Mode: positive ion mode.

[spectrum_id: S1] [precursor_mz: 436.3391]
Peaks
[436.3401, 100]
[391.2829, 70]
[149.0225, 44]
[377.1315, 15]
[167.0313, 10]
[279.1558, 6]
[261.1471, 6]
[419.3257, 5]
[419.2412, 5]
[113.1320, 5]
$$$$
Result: Neutral losses: C2H7N to 391.2829. Low-mass fragments fit 113.1320 C8H17+. It comes off at 668 s.

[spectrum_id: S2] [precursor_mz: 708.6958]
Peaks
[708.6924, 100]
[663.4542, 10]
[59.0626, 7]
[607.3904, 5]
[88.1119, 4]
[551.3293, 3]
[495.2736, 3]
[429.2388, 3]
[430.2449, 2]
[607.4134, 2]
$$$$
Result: Low-mass fragments fit 88.1119 C5H14N+. It comes off at 524 s.

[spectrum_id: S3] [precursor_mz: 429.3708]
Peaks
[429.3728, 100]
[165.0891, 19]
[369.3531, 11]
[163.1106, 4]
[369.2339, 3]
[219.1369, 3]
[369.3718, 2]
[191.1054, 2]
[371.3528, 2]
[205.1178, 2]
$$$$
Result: Ion formula probably C29H49O2+. It comes off at 667 s.

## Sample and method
Method: positive mode QTOF
Run type: pooled QC
Title: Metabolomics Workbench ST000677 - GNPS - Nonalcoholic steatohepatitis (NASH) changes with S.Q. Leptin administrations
